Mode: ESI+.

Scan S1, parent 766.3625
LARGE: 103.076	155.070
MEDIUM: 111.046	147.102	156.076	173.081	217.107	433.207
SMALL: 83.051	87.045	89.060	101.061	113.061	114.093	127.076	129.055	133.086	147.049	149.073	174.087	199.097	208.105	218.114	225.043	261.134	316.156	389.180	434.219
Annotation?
Small ions: 111.046 C6H7O2+, 101.061 C5H9O2+, 89.060 C4H9O2+, 83.051 C5H7O+. Retention time: 357 s.

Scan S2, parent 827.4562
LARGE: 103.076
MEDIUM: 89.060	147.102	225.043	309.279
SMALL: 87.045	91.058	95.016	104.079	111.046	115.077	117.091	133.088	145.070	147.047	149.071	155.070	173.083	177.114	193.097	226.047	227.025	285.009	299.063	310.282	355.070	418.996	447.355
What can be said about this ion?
Small ions: 89.060 C4H9O2+, 87.045 C4H7O2+. Retention time: 514 s.

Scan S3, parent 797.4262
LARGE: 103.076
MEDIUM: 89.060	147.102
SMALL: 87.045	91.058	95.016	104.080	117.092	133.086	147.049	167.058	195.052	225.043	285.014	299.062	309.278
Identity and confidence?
Small ions: 89.060 C4H9O2+, 87.045 C4H7O2+. Retention time: 639 s.

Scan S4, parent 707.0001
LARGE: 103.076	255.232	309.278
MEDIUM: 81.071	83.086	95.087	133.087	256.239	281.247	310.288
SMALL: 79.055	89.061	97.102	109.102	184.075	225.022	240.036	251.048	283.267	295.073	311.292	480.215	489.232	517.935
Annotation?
Small ions: 97.102 C7H13+, 95.087 C7H11+, 89.061 C4H9O2+, 83.086 C6H11+, 81.071 C6H9+. Retention time: 652 s.

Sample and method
Organism or sample type: Homo sapiens
Instrument: Q Exactive
Preparation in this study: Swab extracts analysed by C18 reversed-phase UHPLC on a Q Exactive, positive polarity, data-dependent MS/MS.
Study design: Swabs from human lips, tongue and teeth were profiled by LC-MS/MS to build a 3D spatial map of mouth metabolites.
Material: mouth swab
Method: C18 RP-UHPLC, Q Exactive, positive mode
Project: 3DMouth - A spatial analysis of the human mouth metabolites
Tags: Human, Swab, Mouth, Teeth
